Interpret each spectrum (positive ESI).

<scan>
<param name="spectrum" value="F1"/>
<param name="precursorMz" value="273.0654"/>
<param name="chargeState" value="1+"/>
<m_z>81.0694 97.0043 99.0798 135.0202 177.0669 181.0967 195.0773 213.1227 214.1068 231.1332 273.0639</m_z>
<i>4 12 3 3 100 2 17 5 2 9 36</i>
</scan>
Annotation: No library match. Formula candidates: C8H19O6P2+ (64% of fragment height). Retention 1.7 min.

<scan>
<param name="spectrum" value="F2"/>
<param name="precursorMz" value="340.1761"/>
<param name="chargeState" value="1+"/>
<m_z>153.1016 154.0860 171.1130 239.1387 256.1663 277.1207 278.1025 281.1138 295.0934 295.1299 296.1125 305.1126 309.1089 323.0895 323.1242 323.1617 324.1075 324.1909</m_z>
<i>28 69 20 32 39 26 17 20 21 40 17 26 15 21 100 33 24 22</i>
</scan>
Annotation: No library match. No confident formula. Low-mass fragments fit 154.0860 C8H12NO2+, 153.1016 C8H13N2O+. Retention 1.8 min.

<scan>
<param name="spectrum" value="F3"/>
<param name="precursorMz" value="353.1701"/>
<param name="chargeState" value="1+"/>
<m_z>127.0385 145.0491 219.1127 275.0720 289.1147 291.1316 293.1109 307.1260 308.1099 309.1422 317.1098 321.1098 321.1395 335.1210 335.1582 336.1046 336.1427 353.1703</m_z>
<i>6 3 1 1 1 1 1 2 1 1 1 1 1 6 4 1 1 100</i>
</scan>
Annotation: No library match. No confident formula. Losses from the precursor: NH3 to 336.1427, H2O to 335.1582, C2H7N to 308.1099, C2H6O to 307.1260. Low-mass fragments fit 145.0491 C6H9O4+, 127.0385 C6H7O3+. Retention 2.7 min.

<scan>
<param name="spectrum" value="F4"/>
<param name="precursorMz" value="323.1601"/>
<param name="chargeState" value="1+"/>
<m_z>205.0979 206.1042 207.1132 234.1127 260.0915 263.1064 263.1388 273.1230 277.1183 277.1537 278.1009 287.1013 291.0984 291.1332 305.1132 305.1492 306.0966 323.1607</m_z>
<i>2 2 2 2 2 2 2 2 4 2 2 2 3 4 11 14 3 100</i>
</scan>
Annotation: Best ion formula, uncertain: C16H23N2O5+. Retention 2.8 min.

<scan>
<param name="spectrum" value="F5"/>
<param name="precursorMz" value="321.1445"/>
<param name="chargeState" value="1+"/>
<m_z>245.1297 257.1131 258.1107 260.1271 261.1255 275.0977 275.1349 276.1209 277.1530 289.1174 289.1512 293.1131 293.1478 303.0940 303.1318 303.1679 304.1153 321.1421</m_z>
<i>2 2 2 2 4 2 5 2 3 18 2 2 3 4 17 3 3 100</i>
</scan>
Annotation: Composition C16H21N2O5+; not identified further. Retention 3.1 min.

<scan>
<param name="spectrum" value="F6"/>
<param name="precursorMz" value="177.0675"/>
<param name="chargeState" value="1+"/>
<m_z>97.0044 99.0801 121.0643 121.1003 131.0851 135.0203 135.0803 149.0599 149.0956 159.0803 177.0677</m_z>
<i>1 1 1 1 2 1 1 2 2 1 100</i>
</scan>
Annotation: Composition C7H14O3P+; not identified further. Possibly formed in the source. Retention 3.2 min.

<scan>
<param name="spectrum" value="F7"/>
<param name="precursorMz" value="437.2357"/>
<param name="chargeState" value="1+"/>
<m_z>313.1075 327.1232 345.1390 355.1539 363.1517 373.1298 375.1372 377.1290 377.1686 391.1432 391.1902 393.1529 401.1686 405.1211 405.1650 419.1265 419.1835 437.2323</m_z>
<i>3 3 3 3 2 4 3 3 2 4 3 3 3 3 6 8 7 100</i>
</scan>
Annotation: Best ion formula, uncertain: C18H38NaO10+. Another ion of the same compound would help confirm this. Retention 4.1 min.

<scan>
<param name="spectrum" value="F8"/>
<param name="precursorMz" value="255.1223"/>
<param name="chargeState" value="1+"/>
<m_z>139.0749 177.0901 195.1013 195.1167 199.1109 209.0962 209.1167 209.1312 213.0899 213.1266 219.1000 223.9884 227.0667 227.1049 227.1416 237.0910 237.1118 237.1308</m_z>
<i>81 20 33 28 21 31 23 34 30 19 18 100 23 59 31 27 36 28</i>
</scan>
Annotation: Best ion formula, uncertain: C13H19O5+. Another ion of the same compound would help confirm this. Retention 4.3 min.

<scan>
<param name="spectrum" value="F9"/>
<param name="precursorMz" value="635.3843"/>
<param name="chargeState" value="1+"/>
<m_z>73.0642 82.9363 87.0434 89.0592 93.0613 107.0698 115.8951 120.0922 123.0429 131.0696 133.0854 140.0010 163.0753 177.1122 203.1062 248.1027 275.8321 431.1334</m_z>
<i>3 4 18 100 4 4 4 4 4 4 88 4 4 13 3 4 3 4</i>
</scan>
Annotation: Likely HO-PEG14-OH, OCCOCCOCCOCCOCCOCCOCCOCCOCCOCCOCCOCCOCCOCCO (C28H58O15, [M+H]+). Class: Organooxygen compounds. Retention 4.3 min.
Peak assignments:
  87.0434: C4H7O2+
  89.0592: C4H9O2+
  107.0698: C4H11O3+
  133.0854: C6H13O3+
  177.1122: C8H17O4+
Structure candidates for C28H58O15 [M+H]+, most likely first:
  HO-PEG14-OH, OCCOCCOCCOCCOCCOCCOCCOCCOCCOCCOCCOCCOCCOCCO: 0.81
  something else: 0.19

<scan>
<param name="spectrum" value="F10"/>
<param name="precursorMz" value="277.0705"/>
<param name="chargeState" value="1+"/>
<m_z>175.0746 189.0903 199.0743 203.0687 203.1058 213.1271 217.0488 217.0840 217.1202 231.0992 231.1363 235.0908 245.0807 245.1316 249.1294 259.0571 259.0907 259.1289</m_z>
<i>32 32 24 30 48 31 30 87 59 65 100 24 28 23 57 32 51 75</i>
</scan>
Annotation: Composition C14H13O6+; not identified further. This scan alone may not settle the call. Retention 4.9 min.

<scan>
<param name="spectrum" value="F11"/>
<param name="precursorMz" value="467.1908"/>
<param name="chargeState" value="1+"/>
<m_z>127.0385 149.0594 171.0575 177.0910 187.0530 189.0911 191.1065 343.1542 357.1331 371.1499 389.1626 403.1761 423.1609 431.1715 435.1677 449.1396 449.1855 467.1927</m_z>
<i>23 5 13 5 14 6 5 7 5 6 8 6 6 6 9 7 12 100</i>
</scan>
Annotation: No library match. No confident formula. Low-mass fragments fit 127.0385 C6H7O3+. Retention 5.1 min.

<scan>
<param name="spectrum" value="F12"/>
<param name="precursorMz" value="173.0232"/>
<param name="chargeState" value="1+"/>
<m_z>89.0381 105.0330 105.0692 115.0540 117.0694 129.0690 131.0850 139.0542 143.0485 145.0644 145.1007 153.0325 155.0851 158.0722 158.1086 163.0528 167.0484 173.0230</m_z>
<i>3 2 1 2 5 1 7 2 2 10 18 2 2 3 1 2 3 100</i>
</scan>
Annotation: Best ion formula, uncertain: C10H5O3+. Retention 5.2 min.

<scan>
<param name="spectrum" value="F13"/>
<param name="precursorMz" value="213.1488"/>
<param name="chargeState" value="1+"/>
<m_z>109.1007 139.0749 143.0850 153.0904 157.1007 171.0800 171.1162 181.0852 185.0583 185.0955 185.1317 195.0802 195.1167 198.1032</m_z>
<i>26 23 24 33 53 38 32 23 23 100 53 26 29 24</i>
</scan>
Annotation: Best ion formula, uncertain: C12H21O3+. Another ion of the same compound would help confirm this. Retention 6.0 min.

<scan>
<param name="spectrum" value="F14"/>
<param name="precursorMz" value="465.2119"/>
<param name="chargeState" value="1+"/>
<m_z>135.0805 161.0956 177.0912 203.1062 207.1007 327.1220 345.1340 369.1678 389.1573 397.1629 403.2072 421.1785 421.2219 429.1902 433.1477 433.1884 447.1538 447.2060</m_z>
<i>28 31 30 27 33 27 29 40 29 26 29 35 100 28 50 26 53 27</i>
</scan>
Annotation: Best ion formula, uncertain: C24H33O9+. Retention 6.0 min.
Peak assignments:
  135.0805: C9H11O+
  161.0956: C11H13O+
  177.0912: C11H13O2+
  203.1062: C13H15O2+
  207.1007: C12H15O3+
  369.1678: C22H25O5+ loss of C2H8O4
  389.1573: C21H25O7+ loss of C3H8O2
  397.1629: C23H25O6+ loss of CH8O3
  429.1902: C24H29O7+ loss of 2 H2O

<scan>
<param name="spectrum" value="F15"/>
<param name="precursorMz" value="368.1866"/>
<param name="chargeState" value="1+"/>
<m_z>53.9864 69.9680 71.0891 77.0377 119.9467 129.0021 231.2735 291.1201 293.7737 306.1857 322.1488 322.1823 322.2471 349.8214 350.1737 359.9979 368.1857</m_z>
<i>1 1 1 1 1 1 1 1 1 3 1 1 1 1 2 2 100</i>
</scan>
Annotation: Best ion formula, uncertain: C17H31NNaO4S+. Another ion of the same compound would help confirm this. Retention 7.2 min.

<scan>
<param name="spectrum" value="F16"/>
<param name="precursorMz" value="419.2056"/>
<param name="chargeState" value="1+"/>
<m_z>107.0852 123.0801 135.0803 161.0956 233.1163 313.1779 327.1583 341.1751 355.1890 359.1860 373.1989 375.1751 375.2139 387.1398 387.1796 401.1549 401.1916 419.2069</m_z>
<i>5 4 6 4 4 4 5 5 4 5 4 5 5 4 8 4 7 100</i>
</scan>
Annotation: Best ion formula, uncertain: C23H31O7+. Retention 7.5 min.
Peak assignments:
  107.0852: C8H11+
  123.0801: C8H11O+
  135.0803: C9H11O+
  161.0956: C11H13O+
  233.1163: C14H17O3+ loss of C9H14O4
  313.1779: C20H25O3+ loss of C3H6O4
  327.1583: C20H23O4+ loss of C3H8O3
  355.1890: C22H27O4+ loss of CH2O2 + H2O
  373.1989: C22H29O5+ loss of CH2O2
  387.1796: C22H27O6+ loss of CH4O
  419.2069: C23H31O7+ precursor

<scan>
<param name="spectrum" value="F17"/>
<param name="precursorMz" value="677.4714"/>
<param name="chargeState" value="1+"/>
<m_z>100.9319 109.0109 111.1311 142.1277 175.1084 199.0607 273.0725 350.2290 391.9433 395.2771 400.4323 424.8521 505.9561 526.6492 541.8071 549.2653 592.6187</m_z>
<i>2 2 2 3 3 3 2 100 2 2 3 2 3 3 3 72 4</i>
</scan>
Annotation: Likely CC(C)CC1NC(=O)CCCCCCCC(C)OC(=O)CC1O or a close isomer (C18H33NO4, [2M+Na]+). Another ion of the same compound would help confirm this. Retention 7.9 min.
Peak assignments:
  350.2290: C18H33NNaO4+

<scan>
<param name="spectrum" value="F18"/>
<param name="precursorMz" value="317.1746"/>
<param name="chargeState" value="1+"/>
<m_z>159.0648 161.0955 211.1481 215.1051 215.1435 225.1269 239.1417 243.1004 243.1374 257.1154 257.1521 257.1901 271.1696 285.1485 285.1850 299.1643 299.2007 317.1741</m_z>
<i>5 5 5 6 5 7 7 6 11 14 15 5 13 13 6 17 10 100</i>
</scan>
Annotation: Composition C19H25O4+; not identified further. Retention 8.5 min.
Peak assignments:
  159.0648: C7H11O4+ loss of C12H14
  161.0955: C11H13O+ loss of C8H12O3
  211.1481: C16H19+ loss of C3H6O4
  215.1051: C14H15O2+ loss of C5H10O2
  225.1269: C16H17O+ loss of C3H8O3
  239.1417: C17H19O+ loss of C2H6O3
  243.1004: C15H15O3+ loss of C4H10O
  243.1374: C16H19O2+ loss of C3H6O2
  257.1154: C16H17O3+ loss of C3H8O
  257.1521: C17H21O2+ loss of C2H4O2
  317.1741: C19H25O4+ precursor

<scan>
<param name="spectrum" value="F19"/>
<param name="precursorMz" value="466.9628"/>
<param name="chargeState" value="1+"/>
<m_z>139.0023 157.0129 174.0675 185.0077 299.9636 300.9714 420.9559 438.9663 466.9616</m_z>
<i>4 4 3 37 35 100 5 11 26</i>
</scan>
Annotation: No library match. Formula candidates: C12H13Cl2O15+ (90% of fragment height). Losses from the precursor: CO to 438.9663. Retention 8.6 min.

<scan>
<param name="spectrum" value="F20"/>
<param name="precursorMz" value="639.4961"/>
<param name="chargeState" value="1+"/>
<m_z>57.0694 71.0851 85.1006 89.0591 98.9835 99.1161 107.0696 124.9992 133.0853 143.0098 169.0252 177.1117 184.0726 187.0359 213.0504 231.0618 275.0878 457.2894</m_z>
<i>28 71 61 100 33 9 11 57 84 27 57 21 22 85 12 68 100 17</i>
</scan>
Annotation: Likely formula C34H71O8P ([M+H]+, ion C34H72O8P+). Retention 10.4 min.
Peak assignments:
  57.0694: C4H9+
  71.0851: C5H11+
  85.1006: C6H13+
  98.9835: H4O4P+
  99.1161: C7H15+
  107.0696: C4H11O3+
  124.9992: C2H6O4P+
  143.0098: C2H8O5P+
  169.0252: C4H10O5P+
  184.0726: C9H12O4+•
  187.0359: C4H12O6P+
  231.0618: C6H16O7P+
  275.0878: C8H20O8P+
  457.2894: C21H46O8P+ loss of C13H26
Structure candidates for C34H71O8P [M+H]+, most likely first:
  bis[2-(2-tridecoxyethoxy)ethyl] hydrogen phosphate, CCCCCCCCCCCCCOCCOCCOP(=O)(O)OCCOCCOCCCCCCCCCCCCC: 0.30
  CCCCCCCCCCCCCCCCCCCCCCCCCCOCCOCCOCCOCCOP(=O)(O)O (in silico): 0.03
  CCCCCCCCCCCCCOCCOCCOCCOCCOP(=O)(O)OCCCCCCCCCCCCC (in silico): 0.03
  something else: 0.64

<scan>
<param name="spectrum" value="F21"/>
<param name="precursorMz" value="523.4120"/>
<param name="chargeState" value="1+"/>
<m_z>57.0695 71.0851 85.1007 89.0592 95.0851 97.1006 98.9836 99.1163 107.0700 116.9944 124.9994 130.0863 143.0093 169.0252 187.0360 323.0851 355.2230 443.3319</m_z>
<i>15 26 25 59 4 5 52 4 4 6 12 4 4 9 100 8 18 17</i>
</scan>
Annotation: [M+H]+ of C28H59O6P; a weak lead is bis(2-octoxyethyl) octyl phosphate, CCCCCCCCOCCOP(=O)(OCCCCCCCC)OCCOCCCCCCCC or something close to it. Class: Organic phosphoric acids and derivatives. Retention 10.5 min.
Peak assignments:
  57.0695: C4H9+
  71.0851: C5H11+
  85.1007: C6H13+
  95.0851: C7H11+
  97.1006: C7H13+
  98.9836: H4O4P+
  107.0700: C4H11O3+
  124.9994: C2H6O4P+
  169.0252: C4H10O5P+
  187.0360: C4H12O6P+
  355.2230: C16H36O6P+ loss of C12H24

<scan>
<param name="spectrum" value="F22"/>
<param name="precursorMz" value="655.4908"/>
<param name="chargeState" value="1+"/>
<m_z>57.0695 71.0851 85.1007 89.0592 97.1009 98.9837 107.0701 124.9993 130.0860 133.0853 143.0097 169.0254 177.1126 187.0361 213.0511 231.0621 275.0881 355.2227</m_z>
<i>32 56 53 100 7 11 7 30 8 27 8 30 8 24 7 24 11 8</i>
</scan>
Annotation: Best ion formula, uncertain: C34H72O9P+. Retention 10.9 min.
Peak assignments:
  57.0695: C4H9+
  71.0851: C5H11+
  85.1007: C6H13+
  97.1009: C7H13+
  98.9837: H4O4P+
  107.0701: C4H11O3+
  124.9993: C2H6O4P+
  143.0097: C2H8O5P+
  169.0254: C4H10O5P+
  187.0361: C4H12O6P+
  213.0511: C6H14O6P+
  231.0621: C6H16O7P+
  275.0881: C8H20O8P+
  355.2227: C16H36O6P+

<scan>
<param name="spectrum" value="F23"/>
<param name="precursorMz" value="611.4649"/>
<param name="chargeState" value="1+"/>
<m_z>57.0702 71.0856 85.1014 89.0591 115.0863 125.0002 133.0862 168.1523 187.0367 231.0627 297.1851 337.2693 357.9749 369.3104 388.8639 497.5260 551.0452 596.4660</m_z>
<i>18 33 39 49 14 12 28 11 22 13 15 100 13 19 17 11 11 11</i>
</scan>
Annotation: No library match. No confident formula. Low-mass fragments fit 115.0863 C5H11N2O+, 89.0591 C4H9O2+, 85.1014 C6H13+, 71.0856 C5H11+. Often a marker: 89.0591 (polyethylene glycol unit); isomers are possible. Retention 11.9 min.

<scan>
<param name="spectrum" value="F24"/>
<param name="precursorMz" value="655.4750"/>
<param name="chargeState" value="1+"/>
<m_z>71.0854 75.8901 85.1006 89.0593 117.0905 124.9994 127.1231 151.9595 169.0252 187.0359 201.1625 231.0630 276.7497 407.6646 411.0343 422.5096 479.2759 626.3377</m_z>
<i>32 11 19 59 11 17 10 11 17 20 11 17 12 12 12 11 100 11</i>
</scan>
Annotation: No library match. No confident formula. Low-mass fragments fit 117.0905 C6H13O2+, 89.0593 C4H9O2+, 85.1006 C6H13+, 71.0854 C5H11+. Often a marker: 89.0593 (polyethylene glycol unit); isomers are possible. Retention 12.1 min.

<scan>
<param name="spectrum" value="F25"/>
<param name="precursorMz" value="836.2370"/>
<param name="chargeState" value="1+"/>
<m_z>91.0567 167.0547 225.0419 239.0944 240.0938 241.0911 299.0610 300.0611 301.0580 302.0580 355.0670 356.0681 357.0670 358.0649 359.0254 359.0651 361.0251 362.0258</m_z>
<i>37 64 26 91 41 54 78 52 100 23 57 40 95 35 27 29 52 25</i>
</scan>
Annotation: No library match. No confident formula. Retention 13.6 min.

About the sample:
Source given for the study: environmental samples
MS platform: LTQ Orbitrap Elite
Sample: method: LC-MS/MS positive mode, LTQ Orbitrap Elite; material: seawater or river water; setting: pier ocean water; extract: PPL solid-phase extraction; latitude and longitude as deposited: 32.87 N, 117.26 W
Project: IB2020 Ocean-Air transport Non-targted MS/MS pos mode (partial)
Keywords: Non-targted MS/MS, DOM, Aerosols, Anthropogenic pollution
